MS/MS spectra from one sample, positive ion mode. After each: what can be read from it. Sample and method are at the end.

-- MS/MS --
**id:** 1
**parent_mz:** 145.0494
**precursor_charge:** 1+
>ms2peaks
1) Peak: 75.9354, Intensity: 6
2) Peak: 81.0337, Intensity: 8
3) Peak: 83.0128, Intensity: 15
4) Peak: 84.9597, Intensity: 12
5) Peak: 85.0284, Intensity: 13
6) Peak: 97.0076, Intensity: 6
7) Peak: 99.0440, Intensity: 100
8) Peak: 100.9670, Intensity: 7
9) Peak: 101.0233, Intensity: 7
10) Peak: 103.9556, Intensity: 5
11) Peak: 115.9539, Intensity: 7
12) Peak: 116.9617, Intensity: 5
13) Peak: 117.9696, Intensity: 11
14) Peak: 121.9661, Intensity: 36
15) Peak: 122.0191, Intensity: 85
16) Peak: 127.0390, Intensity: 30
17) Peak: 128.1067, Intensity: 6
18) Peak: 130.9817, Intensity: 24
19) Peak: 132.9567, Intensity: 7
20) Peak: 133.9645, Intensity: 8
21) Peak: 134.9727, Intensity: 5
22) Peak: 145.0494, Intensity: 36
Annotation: The ion is C6H9O4+. Elutes at 0.3 min.

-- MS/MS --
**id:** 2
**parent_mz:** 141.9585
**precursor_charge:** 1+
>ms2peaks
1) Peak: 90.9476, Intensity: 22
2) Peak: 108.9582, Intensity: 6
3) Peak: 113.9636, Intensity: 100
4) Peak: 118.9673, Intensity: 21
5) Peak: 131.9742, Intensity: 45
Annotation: Likely inorganic or metal-containing ion. Elutes at 0.3 min.

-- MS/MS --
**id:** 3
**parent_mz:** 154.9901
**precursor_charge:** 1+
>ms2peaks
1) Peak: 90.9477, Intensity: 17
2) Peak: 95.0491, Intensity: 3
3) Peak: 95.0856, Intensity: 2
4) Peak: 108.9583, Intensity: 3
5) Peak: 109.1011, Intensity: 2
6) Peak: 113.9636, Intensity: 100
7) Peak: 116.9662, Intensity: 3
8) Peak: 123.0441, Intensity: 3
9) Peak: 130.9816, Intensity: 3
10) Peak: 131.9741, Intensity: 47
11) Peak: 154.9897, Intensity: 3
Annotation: Likely iron adduct ion: FeC4H7N2O+. Elutes at 0.3 min.

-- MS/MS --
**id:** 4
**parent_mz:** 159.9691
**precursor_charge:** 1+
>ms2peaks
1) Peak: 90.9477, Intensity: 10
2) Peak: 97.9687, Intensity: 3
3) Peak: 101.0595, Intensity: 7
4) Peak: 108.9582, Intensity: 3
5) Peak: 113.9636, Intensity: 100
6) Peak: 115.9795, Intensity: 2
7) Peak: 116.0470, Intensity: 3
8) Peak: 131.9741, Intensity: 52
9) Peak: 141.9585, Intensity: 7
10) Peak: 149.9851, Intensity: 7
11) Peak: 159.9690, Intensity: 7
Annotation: Likely inorganic or metal-containing ion. Elutes at 0.3 min.

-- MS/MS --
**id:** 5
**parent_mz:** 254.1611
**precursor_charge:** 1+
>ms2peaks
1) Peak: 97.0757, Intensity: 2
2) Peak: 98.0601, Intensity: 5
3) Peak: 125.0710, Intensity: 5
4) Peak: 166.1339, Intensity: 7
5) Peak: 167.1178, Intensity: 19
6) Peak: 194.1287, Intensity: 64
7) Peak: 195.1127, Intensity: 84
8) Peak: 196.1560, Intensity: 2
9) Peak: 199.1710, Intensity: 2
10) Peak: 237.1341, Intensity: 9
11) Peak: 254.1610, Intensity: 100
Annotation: [M+H]+ of C11H19N5O2; a weak lead is Verpacamide A, NC(N)=NCCCC1NC(=O)C2CCCN2C1=O or something close to it. Elutes at 0.4 min.
Chance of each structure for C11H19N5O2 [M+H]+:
0.60 Verpacamide A, NC(N)=NCCCC1NC(=O)C2CCCN2C1=O
0.40 other
Assigned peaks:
98.0601 C5H8NO+
125.0710 C6H9N2O+
166.1339 C9H16N3+ (loss of C2H4N2O2)
167.1178 C9H15N2O+ (loss of C2H5N3O)
194.1287 C10H16N3O+ (loss of CH4N2O)
195.1127 C10H15N2O2+ (loss of CH5N3)
237.1341 C11H17N4O2+ (loss of NH3)
254.1610 precursor

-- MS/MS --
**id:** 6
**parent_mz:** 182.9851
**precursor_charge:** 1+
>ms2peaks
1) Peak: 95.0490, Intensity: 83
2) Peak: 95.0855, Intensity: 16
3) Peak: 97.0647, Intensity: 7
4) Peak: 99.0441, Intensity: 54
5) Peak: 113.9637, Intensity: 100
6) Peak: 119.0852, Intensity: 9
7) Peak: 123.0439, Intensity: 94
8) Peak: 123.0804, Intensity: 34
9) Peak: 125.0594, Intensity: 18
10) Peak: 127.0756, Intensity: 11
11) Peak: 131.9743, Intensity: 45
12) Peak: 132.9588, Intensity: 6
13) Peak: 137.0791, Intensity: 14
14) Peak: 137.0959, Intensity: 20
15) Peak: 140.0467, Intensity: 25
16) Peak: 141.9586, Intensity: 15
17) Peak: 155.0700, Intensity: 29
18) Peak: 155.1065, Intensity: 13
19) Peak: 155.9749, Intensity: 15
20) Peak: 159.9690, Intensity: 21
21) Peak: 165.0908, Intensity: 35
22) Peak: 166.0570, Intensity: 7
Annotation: Likely iron adduct ion: FeC5H7N2O2+. A better scan would help confirm this. Elutes at 0.4 min.

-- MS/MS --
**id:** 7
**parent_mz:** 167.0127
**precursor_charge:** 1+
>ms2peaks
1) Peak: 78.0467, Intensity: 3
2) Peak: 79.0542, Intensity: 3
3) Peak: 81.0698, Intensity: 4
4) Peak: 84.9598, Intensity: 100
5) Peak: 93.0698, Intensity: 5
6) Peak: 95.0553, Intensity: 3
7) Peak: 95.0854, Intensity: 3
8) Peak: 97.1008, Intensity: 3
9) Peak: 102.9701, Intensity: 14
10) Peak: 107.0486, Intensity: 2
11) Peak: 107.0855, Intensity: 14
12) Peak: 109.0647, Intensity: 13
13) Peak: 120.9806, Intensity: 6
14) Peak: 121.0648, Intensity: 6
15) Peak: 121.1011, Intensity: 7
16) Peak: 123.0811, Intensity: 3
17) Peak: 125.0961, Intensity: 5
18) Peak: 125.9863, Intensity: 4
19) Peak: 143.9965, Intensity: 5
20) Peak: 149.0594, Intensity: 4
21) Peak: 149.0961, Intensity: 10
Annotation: Likely calcium adduct ion: CaC5H7N2O2+. Elutes at 0.4 min.

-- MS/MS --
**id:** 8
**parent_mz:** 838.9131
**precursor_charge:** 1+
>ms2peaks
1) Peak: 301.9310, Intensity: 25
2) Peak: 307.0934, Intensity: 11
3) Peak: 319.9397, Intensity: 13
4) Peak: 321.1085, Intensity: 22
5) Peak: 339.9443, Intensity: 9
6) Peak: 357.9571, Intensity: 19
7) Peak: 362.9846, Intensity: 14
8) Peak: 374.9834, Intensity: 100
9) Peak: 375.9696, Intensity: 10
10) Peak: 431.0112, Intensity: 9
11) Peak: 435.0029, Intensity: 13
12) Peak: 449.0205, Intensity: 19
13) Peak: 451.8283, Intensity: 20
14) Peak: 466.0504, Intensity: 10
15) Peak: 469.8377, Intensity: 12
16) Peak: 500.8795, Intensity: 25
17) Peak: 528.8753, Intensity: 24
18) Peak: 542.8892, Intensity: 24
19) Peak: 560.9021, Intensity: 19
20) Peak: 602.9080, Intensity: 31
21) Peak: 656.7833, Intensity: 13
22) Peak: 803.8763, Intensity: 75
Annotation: Precursor loses H2O + NH3 to 803.8763. Elutes at 0.4 min.

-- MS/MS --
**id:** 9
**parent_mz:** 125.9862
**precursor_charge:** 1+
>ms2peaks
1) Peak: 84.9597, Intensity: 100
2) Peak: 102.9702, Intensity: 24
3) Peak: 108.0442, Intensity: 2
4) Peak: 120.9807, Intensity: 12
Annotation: Likely calcium adduct ion: CaC3H4NO2+. Elutes at 0.5 min.

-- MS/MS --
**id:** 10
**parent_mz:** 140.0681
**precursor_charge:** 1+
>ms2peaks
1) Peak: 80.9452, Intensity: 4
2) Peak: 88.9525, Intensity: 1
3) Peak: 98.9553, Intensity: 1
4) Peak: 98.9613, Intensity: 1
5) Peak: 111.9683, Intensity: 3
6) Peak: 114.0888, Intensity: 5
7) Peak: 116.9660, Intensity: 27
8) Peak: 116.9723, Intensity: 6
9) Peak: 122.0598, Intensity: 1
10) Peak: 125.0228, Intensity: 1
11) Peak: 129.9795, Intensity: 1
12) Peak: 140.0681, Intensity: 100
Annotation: Likely inorganic or metal-containing ion. Elutes at 0.6 min.

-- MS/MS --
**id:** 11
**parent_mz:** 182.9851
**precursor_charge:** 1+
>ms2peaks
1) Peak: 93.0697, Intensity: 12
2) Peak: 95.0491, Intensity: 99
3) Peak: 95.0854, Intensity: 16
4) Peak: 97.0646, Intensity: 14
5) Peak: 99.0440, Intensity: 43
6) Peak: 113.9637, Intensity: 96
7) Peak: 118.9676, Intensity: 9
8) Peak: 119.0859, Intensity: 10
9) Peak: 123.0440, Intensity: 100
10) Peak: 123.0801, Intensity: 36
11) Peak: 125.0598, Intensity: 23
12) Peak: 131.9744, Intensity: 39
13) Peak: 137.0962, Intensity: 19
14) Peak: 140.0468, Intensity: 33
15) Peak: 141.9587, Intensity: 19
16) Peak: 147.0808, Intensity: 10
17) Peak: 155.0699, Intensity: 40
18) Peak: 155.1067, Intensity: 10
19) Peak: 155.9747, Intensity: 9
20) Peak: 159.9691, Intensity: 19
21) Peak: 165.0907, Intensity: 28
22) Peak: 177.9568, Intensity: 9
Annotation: Likely iron adduct ion: FeC5H7N2O2+. A better scan would help confirm this. Elutes at 0.7 min.

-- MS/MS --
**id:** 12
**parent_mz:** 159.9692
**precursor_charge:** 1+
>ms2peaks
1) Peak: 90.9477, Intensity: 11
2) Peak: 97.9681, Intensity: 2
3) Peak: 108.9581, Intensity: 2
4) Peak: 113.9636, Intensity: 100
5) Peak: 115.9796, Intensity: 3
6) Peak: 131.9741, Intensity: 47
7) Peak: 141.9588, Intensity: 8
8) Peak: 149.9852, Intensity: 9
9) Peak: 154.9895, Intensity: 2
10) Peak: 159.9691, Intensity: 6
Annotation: Likely inorganic or metal-containing ion. Elutes at 0.8 min.

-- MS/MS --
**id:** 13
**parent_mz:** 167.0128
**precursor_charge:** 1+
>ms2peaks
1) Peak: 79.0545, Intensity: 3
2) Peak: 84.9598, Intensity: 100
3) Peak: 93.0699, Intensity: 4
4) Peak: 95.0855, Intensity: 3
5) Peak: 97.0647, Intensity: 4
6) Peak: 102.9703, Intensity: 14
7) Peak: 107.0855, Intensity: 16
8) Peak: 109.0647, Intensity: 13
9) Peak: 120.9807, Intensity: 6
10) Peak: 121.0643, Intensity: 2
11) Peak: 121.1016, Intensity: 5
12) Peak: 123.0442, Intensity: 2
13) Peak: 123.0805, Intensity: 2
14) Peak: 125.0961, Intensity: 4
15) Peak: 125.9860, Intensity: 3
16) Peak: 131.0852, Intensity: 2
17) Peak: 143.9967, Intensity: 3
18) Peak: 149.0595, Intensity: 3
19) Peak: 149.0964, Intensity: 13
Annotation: Likely calcium adduct ion: CaC5H7N2O2+. A better scan would help confirm this. Elutes at 0.9 min.

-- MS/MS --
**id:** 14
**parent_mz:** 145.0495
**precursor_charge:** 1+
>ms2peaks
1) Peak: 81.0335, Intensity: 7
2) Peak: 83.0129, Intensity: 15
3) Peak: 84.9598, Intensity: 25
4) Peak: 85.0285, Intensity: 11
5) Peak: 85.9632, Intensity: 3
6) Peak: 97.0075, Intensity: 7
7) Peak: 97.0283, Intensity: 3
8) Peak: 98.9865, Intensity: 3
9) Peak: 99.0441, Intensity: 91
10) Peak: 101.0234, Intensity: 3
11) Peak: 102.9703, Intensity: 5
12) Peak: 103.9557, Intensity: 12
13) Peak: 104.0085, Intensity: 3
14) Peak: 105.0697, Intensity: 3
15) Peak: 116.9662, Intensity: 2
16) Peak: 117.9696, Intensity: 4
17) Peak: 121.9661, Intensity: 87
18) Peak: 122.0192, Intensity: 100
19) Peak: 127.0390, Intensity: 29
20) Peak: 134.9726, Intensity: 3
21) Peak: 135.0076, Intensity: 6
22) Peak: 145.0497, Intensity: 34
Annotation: The ion is C6H9O4+. Much of the strong signal is not assigned to this ion. Elutes at 0.9 min.

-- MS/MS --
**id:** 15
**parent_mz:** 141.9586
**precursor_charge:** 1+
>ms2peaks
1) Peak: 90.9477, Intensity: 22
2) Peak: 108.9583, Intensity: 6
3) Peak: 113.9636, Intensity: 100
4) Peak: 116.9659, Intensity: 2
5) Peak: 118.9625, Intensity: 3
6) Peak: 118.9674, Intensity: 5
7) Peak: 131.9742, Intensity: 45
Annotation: Likely inorganic or metal-containing ion. Elutes at 1.0 min.

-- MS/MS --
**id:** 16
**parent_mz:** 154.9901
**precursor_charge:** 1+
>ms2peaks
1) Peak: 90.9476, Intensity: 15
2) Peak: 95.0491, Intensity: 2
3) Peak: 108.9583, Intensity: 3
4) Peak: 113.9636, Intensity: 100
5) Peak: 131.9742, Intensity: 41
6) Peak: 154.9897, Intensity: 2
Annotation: Likely iron adduct ion: FeC4H7N2O+. Elutes at 1.1 min.

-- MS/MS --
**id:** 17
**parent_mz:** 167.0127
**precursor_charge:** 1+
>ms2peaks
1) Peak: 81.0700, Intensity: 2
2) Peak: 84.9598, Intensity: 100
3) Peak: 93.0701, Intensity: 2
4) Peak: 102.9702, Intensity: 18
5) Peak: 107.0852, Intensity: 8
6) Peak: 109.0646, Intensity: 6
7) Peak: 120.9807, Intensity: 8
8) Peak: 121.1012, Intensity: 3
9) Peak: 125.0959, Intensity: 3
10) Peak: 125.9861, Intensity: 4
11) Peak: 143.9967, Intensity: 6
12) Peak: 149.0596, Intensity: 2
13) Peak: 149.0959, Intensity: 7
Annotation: Likely calcium adduct ion: CaC5H7N2O2+. Elutes at 1.3 min.

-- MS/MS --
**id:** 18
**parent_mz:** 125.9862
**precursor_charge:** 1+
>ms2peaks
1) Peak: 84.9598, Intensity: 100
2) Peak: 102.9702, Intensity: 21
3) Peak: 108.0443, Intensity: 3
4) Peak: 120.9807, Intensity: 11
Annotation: Likely calcium adduct ion: CaC3H4NO2+. Elutes at 1.4 min.

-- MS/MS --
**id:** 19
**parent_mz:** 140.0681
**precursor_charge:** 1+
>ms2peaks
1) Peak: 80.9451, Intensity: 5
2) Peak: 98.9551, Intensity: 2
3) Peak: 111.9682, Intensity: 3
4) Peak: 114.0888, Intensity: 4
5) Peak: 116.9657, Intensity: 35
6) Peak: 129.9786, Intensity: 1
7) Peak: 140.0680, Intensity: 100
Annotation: Likely inorganic or metal-containing ion. Elutes at 1.4 min.

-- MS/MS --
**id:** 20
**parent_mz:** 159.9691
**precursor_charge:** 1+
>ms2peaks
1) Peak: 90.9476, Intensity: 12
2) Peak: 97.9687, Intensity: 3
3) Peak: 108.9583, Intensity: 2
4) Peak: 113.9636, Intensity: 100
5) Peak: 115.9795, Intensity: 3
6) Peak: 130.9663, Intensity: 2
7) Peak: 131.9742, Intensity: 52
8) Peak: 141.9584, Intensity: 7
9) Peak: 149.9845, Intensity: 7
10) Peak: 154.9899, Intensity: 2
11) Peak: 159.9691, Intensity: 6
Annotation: Likely inorganic or metal-containing ion. Elutes at 1.4 min.

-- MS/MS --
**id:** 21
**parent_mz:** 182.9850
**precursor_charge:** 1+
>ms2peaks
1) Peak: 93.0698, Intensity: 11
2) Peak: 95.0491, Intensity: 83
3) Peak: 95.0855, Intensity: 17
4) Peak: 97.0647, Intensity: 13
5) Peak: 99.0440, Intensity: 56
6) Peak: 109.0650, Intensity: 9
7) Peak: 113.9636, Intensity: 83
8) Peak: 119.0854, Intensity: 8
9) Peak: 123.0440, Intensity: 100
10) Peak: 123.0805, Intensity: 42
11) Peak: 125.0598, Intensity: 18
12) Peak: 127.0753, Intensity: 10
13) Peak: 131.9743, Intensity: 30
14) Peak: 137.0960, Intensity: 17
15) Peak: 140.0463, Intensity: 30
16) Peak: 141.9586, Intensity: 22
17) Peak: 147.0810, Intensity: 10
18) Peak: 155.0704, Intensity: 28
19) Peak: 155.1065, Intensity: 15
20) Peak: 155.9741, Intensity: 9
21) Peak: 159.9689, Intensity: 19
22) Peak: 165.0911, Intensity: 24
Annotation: Likely iron adduct ion: FeC5H7N2O2+. A better scan would help confirm this. Elutes at 1.4 min.

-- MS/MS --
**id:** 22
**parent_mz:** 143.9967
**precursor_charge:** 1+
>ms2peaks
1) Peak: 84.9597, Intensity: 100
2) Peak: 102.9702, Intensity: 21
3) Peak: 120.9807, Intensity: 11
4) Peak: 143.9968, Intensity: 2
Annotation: Likely calcium adduct ion: CaC4H5N2Na+. Elutes at 1.5 min.

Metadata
Species named by the depositors: Homo sapiens
Acquired on: Q Exactive
Preparation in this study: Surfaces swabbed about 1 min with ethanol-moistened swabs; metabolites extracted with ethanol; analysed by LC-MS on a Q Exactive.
Setting: house
Extract: ethanol
Material: surface swab
Dataset: Homechem LCMS data
